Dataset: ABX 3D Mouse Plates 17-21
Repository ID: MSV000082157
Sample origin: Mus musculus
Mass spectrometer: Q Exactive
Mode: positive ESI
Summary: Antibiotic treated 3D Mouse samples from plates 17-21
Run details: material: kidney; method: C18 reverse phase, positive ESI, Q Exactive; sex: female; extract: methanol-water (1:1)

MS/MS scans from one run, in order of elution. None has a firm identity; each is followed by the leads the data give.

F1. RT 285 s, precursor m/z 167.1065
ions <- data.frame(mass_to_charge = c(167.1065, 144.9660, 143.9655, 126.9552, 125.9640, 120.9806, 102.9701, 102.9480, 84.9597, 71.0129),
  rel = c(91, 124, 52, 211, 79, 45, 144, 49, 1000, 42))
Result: Ion formula probably C10H15O2+. This spectrum alone may not be enough to confirm it. Some main peaks are unassigned, so the spectrum may be mixed.

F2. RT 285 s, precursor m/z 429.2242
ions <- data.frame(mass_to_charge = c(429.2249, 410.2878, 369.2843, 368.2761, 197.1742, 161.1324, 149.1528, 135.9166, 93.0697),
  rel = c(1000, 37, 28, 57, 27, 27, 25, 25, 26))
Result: Composition C23H34NaO6+; not identified further. This scan alone may not settle the call.

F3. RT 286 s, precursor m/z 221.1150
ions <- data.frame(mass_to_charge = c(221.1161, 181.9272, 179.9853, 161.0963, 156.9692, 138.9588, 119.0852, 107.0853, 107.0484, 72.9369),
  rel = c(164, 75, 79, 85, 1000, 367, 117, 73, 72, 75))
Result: Likely inorganic or metal-containing ion. Estimated probability 0.80.

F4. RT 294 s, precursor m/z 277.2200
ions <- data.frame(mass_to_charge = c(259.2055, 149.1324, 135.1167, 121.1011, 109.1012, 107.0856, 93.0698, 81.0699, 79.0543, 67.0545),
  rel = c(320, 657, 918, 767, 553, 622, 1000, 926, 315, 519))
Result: By mass alone: 67.0545 C5H7+.

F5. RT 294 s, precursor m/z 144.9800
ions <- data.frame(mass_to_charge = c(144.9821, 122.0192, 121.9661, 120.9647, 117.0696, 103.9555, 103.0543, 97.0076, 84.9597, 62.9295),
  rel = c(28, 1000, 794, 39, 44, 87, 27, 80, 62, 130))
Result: Likely inorganic or metal-containing ion. Estimated probability 0.80.

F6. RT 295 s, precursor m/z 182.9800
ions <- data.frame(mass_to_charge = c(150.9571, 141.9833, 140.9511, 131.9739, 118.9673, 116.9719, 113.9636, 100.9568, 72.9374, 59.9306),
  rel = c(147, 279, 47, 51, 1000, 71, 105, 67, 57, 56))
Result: Likely inorganic or metal-containing ion. Estimated probability 0.80.

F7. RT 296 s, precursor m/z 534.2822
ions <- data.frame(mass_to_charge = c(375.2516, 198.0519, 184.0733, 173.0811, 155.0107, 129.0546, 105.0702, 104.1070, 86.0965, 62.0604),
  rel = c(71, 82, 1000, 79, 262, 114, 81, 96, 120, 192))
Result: Ranked ion formulas (unconfirmed): C25H45NO9P+ (score 0.66, explains 90%). If right, neutral C25H44NO9P, [M+H]+. Under C25H45NO9P+: fragment formulas: 375.2516 C23H35O4+, 198.0519 C5H13NO5P+, 184.0733 C5H15NO4P+, 173.0811 C8H13O4+, 155.0107 C3H8O5P+, 129.0546 C6H9O3+, 105.0702 C8H9+, 104.1070 C5H14NO+, 86.0965 C5H12N+, 62.0604 C2H8NO+.

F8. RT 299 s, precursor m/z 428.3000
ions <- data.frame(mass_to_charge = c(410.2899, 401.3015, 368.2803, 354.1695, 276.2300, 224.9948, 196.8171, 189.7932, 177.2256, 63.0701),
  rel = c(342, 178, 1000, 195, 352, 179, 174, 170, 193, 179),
  label = c("C23H40NO5+ (loss of H2O)", NA, "C21H38NO4+ (loss of C2H4O2)", NA, NA, NA, NA, NA, NA, NA))
Result: Ion formula probably C23H42NO6+. Estimated probability 0.83.
Possible structures for C23H41NO6 [M+H]+ (probability): [2-acetamido-2-(acetyloxymethyl)-10-oxohexadecyl] acetate, CCCCCCC(=O)CCCCCCCC(COC(C)=O)(COC(C)=O)NC(C)=O, p=0.11 | tris(4-carboxybutyl)-[(E)-oct-4-enyl]azanium, CCCC=CCCC[N+](CCCCC(=O)[O-])(CCCCC(=O)O)CCCCC(=O)O, p=0.06 | tris(4-carboxybutyl)-[(E)-oct-5-enyl]azanium, CCC=CCCCC[N+](CCCCC(=O)[O-])(CCCCC(=O)O)CCCCC(=O)O, p=0.04 | tris(4-carboxybutyl)-[(E)-oct-6-enyl]azanium, CC=CCCCCC[N+](CCCCC(=O)[O-])(CCCCC(=O)O)CCCCC(=O)O, p=0.04 | tris(4-carboxybutyl)-[(Z)-oct-3-enyl]azanium, CCCCC=CCC[N+](CCCCC(=O)[O-])(CCCCC(=O)O)CCCCC(=O)O, p=0.03 | something else, p=0.72

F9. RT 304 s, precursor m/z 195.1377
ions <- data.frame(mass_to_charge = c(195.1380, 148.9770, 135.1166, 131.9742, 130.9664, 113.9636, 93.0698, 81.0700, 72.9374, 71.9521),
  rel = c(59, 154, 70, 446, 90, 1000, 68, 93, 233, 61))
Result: C12H19O2+; most likely C12H18O2 as [M+H]+. No structure assigned. Some main peaks are unassigned, so the spectrum may be mixed.

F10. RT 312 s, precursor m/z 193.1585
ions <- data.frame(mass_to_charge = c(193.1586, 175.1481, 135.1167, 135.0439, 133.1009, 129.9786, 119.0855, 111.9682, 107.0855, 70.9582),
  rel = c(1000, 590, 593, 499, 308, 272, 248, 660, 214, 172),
  label = c("precursor", "C13H19+ (loss of H2O)", "C10H15+ (loss of C3H6O)", NA, "C10H13+ (loss of C3H8O)", NA, "C9H11+ (loss of C4H10O)", NA, "C8H11+ (loss of C5H10O)", NA))
Result: C13H21O+; most likely C13H20O as [M+H]+. No structure assigned. Estimated probability 0.71.

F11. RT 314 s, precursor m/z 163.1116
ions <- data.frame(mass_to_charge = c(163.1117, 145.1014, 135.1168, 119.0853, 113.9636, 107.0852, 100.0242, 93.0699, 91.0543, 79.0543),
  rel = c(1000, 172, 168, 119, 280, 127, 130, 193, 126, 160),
  label = c("precursor", "C11H13+ (loss of H2O)", "C10H15+ (loss of CO)", "C9H11+ (loss of C2H4O)", NA, "C8H11+ (loss of C3H4O)", NA, "C7H9+ (loss of C4H6O)", "C7H7+ (loss of C4H8O)", "C6H7+ (loss of C5H8O)"))
Result: Composition C11H15O+; not identified further. Estimated probability 1.00.

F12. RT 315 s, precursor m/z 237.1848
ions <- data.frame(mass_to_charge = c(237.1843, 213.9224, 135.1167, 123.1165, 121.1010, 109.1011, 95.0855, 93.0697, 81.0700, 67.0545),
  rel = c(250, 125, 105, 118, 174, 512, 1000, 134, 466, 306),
  label = c("precursor", NA, "C10H15+", "C9H15+", "C9H13+", "C8H13+", "C7H11+", "C7H9+", "C6H9+", "C5H7+"))
Result: A weak lead: FA 15:3, C15H24O2, [M+H]+. Estimated probability 0.53.

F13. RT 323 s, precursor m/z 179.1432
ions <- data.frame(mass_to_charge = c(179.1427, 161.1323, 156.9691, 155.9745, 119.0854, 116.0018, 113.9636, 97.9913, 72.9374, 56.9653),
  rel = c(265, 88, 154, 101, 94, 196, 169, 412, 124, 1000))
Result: Composition C12H19O+; not identified further. Some main peaks are unassigned, so the spectrum may be mixed.

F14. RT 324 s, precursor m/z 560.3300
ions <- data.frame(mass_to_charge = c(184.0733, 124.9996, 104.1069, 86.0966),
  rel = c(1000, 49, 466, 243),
  label = c(NA, NA, "C5H14NO+", "C5H12N+"))
Result: Ion formula probably C26H52NNaO8P+. Another ion of the same compound would help confirm this. Estimated probability 0.70.

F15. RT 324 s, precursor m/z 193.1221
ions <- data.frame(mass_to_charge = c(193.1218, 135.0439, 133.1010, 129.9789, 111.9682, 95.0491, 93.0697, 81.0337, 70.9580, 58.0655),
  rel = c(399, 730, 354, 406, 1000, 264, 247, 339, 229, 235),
  label = c("precursor", "C8H7O2+ (loss of C4H10)", "C10H13+ (loss of C2H4O2)", NA, NA, "C6H7O+ (loss of C6H10O)", "C7H9+", "C5H5O+", NA, NA))
Result: Composition C12H17O2+; not identified further. Estimated probability 0.99.
